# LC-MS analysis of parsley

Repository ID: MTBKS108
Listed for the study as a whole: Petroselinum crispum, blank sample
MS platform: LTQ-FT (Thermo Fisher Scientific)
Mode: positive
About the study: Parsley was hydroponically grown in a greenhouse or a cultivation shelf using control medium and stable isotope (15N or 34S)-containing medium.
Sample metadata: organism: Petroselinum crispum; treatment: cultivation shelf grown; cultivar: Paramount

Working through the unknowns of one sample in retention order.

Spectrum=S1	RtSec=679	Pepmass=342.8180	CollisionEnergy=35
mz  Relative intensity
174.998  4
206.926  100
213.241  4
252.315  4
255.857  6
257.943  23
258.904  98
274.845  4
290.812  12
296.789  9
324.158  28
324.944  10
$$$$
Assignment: Reads as inorganic or metal-containing ion.

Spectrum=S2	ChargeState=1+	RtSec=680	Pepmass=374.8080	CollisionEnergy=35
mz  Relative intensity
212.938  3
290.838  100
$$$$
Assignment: Reads as inorganic or metal-containing ion.

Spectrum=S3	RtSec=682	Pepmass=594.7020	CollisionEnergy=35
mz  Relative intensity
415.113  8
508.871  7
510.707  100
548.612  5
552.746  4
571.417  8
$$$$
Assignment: Reads as inorganic or metal-containing ion.

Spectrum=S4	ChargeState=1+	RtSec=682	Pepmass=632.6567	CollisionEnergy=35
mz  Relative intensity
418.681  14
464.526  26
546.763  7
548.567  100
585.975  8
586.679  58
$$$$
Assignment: Reads as inorganic or metal-containing ion.

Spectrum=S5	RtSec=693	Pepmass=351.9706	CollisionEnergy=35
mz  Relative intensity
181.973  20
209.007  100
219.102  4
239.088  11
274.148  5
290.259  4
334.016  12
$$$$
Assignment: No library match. Tentative formulas, best first: C6H9N3NaO9P2+, score 0.15.

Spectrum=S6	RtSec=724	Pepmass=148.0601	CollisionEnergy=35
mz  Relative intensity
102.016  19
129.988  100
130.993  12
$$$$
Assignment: Tentative composition C5H10NO4+. Much of the strong signal is not assigned to this ion.

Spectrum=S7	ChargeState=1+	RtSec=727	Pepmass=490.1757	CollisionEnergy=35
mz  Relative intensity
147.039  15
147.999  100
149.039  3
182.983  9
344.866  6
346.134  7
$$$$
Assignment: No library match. Tentative formulas, best first: C25H27F3N3O2S+, score 0.58. The first would be C25H26F3N3O2S as [M+H]+. Under C25H27F3N3O2S+: fragments: 346.134 C21H17FN3O+, 147.039 C5H8FN2S+.

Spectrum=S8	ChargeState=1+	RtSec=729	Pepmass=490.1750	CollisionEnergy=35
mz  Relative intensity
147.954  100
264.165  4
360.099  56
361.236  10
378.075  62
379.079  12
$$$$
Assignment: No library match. No formula scored well.

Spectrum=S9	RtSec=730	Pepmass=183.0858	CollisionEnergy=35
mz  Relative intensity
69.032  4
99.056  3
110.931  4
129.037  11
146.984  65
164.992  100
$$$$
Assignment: Reads as siloxane background ion. A better scan would help confirm this. The spectrum may be mixed.

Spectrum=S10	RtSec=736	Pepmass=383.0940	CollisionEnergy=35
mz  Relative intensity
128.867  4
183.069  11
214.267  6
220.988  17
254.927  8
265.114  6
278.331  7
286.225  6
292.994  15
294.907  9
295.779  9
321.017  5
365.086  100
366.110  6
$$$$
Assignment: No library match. Tentative formulas, best first: C13H25N2O5P2S+, score 0.21.

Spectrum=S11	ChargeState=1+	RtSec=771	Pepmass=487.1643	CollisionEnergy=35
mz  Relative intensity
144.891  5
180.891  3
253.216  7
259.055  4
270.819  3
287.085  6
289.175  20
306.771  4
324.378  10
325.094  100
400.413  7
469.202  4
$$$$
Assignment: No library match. Tentative formulas, best first: C23H27N4O6S+, score 0.19.

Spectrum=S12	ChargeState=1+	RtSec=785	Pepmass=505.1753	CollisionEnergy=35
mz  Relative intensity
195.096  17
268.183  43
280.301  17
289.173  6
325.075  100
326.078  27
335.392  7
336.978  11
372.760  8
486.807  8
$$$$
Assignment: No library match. Tentative formulas, best first: C29H27F2N2O2S+, score 0.51. The first would be C29H26F2N2O2S as [M+H]+.

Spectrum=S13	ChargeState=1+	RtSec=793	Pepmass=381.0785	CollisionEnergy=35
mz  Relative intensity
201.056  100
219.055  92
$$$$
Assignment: Reads as inorganic or metal-containing ion. A better scan would help confirm this.

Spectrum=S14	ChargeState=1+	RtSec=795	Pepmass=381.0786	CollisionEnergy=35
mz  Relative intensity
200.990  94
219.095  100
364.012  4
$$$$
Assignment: Reads as inorganic or metal-containing ion. A better scan would help confirm this.

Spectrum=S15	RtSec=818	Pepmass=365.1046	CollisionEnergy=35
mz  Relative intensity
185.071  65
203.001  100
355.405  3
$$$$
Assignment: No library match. No formula scored well.

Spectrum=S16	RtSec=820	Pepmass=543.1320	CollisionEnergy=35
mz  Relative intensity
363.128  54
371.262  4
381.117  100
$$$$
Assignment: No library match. Tentative formulas, best first: C17H28N4O14P+, score 0.09.

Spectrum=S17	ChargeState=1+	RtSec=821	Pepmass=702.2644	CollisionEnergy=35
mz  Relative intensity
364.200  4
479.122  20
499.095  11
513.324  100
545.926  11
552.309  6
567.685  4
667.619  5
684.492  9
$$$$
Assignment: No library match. Tentative formulas, best first: C37H43ClF2NO8+, score 0.84. The first would be C37H42ClF2NO8 as [M+H]+. Under C37H43ClF2NO8+: assigned ions: 552.309 C36H42NO4+, 479.122 C28H22ClF2O3+.

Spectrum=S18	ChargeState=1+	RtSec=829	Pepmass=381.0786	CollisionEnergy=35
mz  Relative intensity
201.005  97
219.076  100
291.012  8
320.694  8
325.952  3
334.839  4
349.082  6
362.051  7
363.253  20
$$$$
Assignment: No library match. Tentative formulas, best first: C12H17N2O12+, score 0.11.

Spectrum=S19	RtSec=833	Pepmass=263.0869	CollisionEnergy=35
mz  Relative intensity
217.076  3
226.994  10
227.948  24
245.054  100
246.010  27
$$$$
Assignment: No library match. Tentative formulas, best first: C9H15N2O7+, score 0.14.

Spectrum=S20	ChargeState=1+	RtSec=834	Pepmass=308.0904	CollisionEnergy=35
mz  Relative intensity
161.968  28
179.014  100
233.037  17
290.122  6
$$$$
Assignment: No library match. No formula scored well.

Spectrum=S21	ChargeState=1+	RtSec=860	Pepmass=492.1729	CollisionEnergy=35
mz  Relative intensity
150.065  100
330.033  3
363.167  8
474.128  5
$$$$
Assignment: Tentatively CCn1cc(C(=O)O)c(=O)c2cc(F)c(N3CCN(c4ccccc4OC)CC3)c(OC(F)F)c21 (C24H24F3N3O5, [M+H]+). A better scan would help confirm this.
Possible structures for C24H24F3N3O5 [M+H]+ (probability): 54% CCn1cc(C(=O)O)c(=O)c2cc(F)c(N3CCN(c4ccccc4OC)CC3)c(OC(F)F)c21; 46% something else

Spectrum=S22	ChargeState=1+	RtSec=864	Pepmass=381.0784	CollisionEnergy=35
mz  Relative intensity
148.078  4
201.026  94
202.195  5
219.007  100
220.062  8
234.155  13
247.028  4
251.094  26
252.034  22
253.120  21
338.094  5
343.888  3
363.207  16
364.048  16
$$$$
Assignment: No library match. Tentative formulas, best first: C16H18ClN4O3S+, score 0.20.

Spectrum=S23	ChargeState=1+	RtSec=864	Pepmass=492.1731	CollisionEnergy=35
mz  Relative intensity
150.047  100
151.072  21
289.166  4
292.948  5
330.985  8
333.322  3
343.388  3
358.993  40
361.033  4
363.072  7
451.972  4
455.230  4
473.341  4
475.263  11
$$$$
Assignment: Tentatively CCn1cc(C(=O)O)c(=O)c2cc(F)c(N3CCN(c4ccccc4OC)CC3)c(OC(F)F)c21 (C24H24F3N3O5, [M+H]+). A better scan would help confirm this.
Fragment ions: 150.047 C4H6F2N3O+
Possible structures for C24H24F3N3O5 [M+H]+ (probability): 54% CCn1cc(C(=O)O)c(=O)c2cc(F)c(N3CCN(c4ccccc4OC)CC3)c(OC(F)F)c21; 46% something else

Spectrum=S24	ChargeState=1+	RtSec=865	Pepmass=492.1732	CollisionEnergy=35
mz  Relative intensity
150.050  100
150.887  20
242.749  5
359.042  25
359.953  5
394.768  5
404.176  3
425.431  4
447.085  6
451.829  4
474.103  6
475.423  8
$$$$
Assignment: Tentatively CCn1cc(C(=O)O)c(=O)c2cc(F)c(N3CCN(c4ccccc4OC)CC3)c(OC(F)F)c21 (C24H24F3N3O5, [M+H]+). A better scan would help confirm this.
Possible structures for C24H24F3N3O5 [M+H]+ (probability): 54% CCn1cc(C(=O)O)c(=O)c2cc(F)c(N3CCN(c4ccccc4OC)CC3)c(OC(F)F)c21; 46% something else

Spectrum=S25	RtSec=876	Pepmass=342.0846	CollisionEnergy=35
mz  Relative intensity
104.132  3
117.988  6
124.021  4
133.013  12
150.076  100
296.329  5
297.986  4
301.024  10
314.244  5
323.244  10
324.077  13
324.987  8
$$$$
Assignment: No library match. Tentative formulas, best first: C13H17N3O6P+, score 0.26.

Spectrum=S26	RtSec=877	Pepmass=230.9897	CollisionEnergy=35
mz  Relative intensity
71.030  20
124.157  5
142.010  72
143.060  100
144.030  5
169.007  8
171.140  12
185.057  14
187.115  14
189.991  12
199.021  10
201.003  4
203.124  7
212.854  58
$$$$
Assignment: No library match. No formula scored well.

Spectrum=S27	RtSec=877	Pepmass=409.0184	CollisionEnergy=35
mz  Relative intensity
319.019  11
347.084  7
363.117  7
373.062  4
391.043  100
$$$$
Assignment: Reads as inorganic or metal-containing ion. A better scan would help confirm this.

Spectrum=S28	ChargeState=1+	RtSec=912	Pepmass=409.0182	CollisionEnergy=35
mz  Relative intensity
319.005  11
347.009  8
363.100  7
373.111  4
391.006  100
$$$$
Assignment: Reads as inorganic or metal-containing ion. A better scan would help confirm this.

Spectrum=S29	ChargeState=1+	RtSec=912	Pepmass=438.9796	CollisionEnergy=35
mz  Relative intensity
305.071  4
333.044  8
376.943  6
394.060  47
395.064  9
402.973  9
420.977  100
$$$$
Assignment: Reads as inorganic or metal-containing ion. A better scan would help confirm this.
